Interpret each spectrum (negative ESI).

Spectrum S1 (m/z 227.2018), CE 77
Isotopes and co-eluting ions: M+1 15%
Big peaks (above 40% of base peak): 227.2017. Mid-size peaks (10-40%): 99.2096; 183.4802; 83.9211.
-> Ion formula probably C14H27O2-. A better scan would help confirm this. RT 6.8 min.

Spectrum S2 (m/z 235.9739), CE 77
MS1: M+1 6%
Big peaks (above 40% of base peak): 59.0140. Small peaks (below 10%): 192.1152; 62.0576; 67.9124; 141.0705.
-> Not annotated. RT 7.1 min.

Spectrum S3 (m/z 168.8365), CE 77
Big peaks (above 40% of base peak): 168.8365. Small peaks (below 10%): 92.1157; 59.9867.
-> Reads as inorganic or metal-containing ion. A better scan would help confirm this. Confidence 0.78. RT 7.4 min.

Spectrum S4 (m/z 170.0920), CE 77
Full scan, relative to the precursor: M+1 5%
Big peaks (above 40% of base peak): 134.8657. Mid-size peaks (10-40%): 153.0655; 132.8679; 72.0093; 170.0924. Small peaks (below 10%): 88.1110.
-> Precursor loses NH3 to 153.0655. RT 6.8 min.

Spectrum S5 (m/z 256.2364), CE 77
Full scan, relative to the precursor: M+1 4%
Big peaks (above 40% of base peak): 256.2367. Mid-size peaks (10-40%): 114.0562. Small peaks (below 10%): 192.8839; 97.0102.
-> Ion formula probably C16H31O2-. The selected precursor is its M+1 isotope peak. RT 7.2 min.

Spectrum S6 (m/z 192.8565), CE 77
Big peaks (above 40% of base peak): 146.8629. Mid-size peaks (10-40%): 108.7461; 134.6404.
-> Reads as inorganic or metal-containing ion. A better scan would help confirm this. Confidence 0.78. RT 6.8 min.

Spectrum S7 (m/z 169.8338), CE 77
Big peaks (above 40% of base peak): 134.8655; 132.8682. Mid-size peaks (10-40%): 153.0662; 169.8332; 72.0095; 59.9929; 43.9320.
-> Reads as inorganic or metal-containing ion. Confidence 0.80. The spectrum may be mixed. RT 6.8 min.

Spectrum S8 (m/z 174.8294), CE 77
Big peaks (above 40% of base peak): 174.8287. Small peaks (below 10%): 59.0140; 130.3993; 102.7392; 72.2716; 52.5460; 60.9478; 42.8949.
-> Reads as inorganic or metal-containing ion. A better scan would help confirm this. Confidence 0.77. RT 7.4 min.

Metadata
Organism or sample type: Escherichia coli
Instrument: Thermo Orbitrap Exploris 240
Material: bacterial cell pellet
Time: 2 h
Dose: 4x MIC
Strain: clinical isolate
Project: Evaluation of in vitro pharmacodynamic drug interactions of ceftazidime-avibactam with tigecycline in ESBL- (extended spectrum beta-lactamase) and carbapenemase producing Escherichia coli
